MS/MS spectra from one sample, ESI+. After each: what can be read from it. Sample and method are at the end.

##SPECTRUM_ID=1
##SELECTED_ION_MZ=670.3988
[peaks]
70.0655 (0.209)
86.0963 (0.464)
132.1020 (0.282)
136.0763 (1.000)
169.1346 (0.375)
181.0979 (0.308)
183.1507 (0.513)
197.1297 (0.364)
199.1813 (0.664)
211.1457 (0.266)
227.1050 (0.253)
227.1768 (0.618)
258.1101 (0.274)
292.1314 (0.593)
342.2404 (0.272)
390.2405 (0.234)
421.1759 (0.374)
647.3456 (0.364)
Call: Low-mass fragments fit 169.1346 C9H17N2O+, 136.0763 C8H10NO+, 86.0963 C5H12N+, 70.0655 C4H8N+. Often a marker: 136.0763 (tyrosine immonium), 86.0963 (leucine or isoleucine immonium), 70.0655 (proline immonium); isomers are possible. Retention time: 272 s.

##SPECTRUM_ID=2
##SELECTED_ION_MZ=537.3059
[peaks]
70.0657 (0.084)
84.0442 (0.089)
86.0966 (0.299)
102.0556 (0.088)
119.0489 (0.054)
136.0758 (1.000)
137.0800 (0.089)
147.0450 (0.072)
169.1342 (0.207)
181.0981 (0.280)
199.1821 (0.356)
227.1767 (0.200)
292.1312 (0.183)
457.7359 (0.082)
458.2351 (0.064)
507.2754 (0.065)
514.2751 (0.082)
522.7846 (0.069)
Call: Low-mass fragments fit 169.1342 C9H17N2O+, 102.0556 C4H8NO2+, 86.0966 C5H12N+, 84.0442 C4H6NO+, 70.0657 C4H8N+. Often a marker: 86.0966 (leucine or isoleucine immonium); isomers are possible. Retention time: 275 s.

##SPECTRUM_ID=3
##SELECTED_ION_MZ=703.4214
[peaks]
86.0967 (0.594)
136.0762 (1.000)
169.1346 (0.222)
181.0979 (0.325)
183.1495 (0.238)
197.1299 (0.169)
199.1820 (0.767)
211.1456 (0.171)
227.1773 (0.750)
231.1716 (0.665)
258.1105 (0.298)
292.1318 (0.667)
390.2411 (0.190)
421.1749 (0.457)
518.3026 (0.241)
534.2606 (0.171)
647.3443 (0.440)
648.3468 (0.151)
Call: Low-mass fragments fit 169.1346 C9H17N2O+, 136.0762 C8H10NO+, 86.0967 C5H12N+. Often a marker: 136.0762 (tyrosine immonium), 86.0967 (leucine or isoleucine immonium); isomers are possible. Retention time: 277 s.

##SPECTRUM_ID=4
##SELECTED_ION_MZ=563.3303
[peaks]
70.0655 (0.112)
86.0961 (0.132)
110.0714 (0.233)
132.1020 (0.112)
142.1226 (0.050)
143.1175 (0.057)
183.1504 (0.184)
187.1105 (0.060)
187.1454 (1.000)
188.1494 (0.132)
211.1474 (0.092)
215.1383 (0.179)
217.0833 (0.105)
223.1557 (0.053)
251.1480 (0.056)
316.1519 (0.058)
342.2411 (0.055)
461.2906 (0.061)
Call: Low-mass fragments fit 86.0961 C5H12N+, 70.0655 C4H8N+. Retention time: 277 s.

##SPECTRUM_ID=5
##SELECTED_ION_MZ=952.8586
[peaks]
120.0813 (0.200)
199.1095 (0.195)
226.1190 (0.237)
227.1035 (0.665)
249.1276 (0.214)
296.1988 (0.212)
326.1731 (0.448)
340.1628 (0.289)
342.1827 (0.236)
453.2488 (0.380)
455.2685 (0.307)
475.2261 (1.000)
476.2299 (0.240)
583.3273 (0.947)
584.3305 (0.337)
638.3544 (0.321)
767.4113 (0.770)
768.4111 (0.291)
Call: Not annotated. Retention time: 278 s.

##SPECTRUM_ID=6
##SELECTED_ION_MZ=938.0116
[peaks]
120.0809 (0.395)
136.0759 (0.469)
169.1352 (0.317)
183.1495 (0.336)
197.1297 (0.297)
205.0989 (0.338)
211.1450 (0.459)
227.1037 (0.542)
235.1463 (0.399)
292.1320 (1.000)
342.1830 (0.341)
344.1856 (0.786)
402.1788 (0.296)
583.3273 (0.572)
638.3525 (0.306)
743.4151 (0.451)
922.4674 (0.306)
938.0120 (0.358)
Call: Unassigned. Retention time: 279 s.

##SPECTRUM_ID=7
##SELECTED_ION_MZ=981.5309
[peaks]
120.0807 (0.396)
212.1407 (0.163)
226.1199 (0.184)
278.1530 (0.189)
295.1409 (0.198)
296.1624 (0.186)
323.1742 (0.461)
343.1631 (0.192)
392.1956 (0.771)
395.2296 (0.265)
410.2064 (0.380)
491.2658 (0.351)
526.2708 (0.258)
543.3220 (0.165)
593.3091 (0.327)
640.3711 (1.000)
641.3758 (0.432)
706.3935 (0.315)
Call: No confident match or formula. Retention time: 279 s.

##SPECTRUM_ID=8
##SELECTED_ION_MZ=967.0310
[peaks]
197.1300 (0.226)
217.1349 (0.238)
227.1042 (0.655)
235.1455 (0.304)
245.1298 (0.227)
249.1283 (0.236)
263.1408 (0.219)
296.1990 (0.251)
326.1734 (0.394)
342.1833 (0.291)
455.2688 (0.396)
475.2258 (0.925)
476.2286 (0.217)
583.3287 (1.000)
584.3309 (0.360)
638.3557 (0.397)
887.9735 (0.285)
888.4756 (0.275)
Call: Unknown. Retention time: 280 s.

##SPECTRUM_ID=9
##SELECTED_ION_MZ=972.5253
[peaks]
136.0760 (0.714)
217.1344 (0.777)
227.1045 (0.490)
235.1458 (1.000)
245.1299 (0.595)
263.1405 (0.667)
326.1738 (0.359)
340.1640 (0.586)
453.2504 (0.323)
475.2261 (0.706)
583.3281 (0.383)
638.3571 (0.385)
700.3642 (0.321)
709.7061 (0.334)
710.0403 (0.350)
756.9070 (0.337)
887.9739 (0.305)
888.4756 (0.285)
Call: Low-mass fragments fit 136.0760 C8H10NO+. Often a marker: 136.0760 (tyrosine immonium); isomers are possible. Retention time: 282 s.

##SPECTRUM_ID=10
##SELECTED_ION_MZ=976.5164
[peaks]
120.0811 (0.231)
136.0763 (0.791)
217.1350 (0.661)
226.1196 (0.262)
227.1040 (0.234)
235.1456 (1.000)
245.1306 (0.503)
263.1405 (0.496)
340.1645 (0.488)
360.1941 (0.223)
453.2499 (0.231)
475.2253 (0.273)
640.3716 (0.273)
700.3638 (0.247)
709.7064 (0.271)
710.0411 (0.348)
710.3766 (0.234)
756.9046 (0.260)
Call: Low-mass fragments fit 136.0763 C8H10NO+. Often a marker: 136.0763 (tyrosine immonium); isomers are possible. Retention time: 283 s.

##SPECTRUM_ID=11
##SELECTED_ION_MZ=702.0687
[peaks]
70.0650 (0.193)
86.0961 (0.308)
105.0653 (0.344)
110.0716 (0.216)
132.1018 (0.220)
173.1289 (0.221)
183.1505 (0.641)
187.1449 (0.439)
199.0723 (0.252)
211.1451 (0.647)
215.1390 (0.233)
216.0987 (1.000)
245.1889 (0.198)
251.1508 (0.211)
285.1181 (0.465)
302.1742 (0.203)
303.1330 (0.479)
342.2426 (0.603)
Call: Low-mass fragments fit 105.0653 C3H9N2O2+, 86.0961 C5H12N+, 70.0650 C4H8N+. Often a marker: 86.0961 (leucine or isoleucine immonium), 70.0650 (proline immonium); isomers are possible. Retention time: 283 s.

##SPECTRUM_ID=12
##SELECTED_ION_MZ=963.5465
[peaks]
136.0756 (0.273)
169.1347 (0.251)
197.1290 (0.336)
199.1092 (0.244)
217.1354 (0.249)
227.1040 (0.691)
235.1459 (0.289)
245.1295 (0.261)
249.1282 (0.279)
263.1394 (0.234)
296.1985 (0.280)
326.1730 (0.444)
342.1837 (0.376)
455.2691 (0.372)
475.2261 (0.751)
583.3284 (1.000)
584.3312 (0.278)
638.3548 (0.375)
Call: Low-mass fragments fit 169.1347 C9H17N2O+. Retention time: 283 s.

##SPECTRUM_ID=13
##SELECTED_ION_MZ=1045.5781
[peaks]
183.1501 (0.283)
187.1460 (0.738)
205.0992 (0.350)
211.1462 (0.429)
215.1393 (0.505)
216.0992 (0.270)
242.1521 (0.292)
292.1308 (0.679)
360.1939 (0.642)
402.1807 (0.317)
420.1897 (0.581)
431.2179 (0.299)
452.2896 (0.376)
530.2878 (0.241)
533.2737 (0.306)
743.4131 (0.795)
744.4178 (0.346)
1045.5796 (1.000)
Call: No confident match or formula. Retention time: 284 s.

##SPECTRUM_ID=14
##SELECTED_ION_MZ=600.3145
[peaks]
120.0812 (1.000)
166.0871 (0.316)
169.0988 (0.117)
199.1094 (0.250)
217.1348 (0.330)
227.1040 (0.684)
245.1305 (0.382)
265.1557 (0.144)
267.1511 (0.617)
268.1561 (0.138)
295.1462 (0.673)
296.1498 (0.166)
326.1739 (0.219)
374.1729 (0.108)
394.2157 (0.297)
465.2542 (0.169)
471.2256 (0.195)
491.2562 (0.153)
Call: No annotation. Retention time: 285 s.

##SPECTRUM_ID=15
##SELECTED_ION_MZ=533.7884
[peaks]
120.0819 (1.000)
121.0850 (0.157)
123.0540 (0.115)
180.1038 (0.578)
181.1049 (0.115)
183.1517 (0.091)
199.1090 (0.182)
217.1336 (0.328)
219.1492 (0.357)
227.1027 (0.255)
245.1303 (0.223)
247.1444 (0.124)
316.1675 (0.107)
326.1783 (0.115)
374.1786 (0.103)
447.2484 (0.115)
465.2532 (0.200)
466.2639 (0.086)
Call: Unassigned. Retention time: 287 s.

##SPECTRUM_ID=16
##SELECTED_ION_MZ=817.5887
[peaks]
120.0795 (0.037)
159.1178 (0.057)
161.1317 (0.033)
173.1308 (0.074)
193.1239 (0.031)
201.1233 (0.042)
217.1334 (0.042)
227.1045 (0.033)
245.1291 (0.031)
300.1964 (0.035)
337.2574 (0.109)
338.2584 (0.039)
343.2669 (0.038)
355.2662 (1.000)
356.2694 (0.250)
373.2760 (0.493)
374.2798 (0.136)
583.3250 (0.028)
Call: Composition C48H81O10+; not identified further. Retention time: 288 s.

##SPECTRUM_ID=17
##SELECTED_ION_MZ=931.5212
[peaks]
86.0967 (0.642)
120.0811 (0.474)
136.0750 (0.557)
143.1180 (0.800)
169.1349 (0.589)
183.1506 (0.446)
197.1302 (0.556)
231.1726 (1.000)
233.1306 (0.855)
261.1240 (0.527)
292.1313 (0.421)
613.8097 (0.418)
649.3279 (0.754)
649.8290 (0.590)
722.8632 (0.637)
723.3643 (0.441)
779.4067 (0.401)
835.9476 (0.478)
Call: Low-mass fragments fit 86.0967 C5H12N+. Often a marker: 86.0967 (leucine or isoleucine immonium); isomers are possible. Retention time: 292 s.

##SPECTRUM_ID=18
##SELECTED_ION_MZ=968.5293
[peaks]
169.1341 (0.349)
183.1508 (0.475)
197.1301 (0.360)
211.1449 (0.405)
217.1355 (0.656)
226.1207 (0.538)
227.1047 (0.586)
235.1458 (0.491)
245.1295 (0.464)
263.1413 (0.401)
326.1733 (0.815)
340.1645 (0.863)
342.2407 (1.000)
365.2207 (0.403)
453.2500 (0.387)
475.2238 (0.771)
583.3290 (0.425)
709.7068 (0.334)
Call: Low-mass fragments fit 169.1341 C9H17N2O+. Retention time: 293 s.

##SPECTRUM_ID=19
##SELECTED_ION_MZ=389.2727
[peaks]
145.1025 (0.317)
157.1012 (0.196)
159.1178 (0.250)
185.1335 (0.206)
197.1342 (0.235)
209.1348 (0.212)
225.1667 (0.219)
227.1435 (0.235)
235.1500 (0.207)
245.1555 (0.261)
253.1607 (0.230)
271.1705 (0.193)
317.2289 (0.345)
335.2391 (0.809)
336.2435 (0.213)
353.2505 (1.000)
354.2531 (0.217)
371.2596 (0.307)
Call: Composition C24H37O4+; not identified further. This scan alone may not settle the call. Retention time: 293 s.

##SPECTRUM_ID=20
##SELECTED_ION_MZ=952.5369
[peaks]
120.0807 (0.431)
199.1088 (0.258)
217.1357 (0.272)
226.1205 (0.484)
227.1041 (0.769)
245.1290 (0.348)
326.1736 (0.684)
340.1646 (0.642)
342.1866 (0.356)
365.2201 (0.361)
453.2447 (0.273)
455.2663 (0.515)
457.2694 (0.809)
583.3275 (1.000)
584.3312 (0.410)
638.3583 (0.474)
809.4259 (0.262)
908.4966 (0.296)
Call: No annotation. Retention time: 301 s.

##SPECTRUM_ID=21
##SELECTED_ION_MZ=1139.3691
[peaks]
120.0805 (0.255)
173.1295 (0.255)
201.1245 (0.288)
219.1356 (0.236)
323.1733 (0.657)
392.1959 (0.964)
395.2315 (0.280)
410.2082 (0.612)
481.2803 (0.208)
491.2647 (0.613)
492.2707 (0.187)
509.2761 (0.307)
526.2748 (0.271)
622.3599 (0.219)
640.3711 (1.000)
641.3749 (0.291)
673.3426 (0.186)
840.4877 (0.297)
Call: Not annotated. Retention time: 302 s.

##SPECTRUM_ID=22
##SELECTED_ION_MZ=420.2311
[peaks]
120.0826 (0.042)
130.0653 (0.137) "C9H8N+"
131.0684 (0.020)
166.0867 (0.205) "C9H12NO2+"
167.0887 (0.027)
180.1022 (0.062) "C10H14NO2+"
280.1234 (0.028)
295.1467 (1.000) "C23H19+ (loss of C2H11N3O3)"
296.1480 (0.217)
297.1528 (0.023)
Call: Tentative composition C25H30N3O3+. Retention time: 303 s.

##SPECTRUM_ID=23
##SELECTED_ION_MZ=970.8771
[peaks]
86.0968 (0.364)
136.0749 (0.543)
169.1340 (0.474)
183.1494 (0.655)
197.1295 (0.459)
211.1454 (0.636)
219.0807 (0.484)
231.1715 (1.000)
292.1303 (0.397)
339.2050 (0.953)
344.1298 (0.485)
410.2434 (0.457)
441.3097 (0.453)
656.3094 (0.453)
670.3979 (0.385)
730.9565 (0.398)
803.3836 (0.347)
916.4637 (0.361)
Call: Low-mass fragments fit 86.0968 C5H12N+. Often a marker: 86.0968 (leucine or isoleucine immonium); isomers are possible. Retention time: 306 s.

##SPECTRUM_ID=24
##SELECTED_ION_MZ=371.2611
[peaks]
107.0855 (0.278) "C8H11+"
119.0858 (0.330) "C9H11+"
133.1023 (0.263) "C10H13+"
145.1009 (0.275) "C11H13+"
147.1176 (0.285) "C11H15+"
159.1171 (0.302) "C12H15+"
161.1350 (0.198)
185.1317 (0.209) "C14H17+ (loss of C10H18O3)"
199.1488 (0.194) "C15H19+ (loss of C9H16O3)"
211.1507 (0.247)
213.1648 (0.270) "C16H21+ (loss of C8H14O3)"
245.1540 (0.225) "C16H21O2+ (loss of C8H14O)"
247.1723 (0.373)
259.1699 (0.221) "C17H23O2+ (loss of C7H12O)"
261.1868 (0.365) "C17H25O2+ (loss of C7H10O)"
353.2516 (0.374)
355.2645 (1.000)
371.2608 (0.635) "precursor"
Call: Composition C24H35O3+; not identified further. Likely class: Steroids and steroid derivatives. Retention time: 311 s.

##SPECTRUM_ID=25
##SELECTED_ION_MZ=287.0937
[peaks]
119.0469 (0.121)
147.0437 (0.343) "C9H7O2+ (loss of C7H8O3)"
167.0350 (1.000) "C8H7O4+ (loss of C8H8O)"
178.0746 (0.043)
186.1406 (0.046)
224.1252 (0.089)
287.0932 (0.126) "precursor"
Call: [M+H]+ of C16H14O5; best candidate, uncertain: Sakuranetin, COc1cc(O)c2c(c1)OC(c1ccc(O)cc1)CC2=O. Retention time: 313 s.
Candidates for C16H14O5 [M+H]+, with the chance of each: Sakuranetin, COc1cc(O)c2c(c1)OC(c1ccc(O)cc1)CC2=O: 0.63; not listed: 0.37

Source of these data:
Organism or sample type: Mus musculus
Acquired on: impact
Method: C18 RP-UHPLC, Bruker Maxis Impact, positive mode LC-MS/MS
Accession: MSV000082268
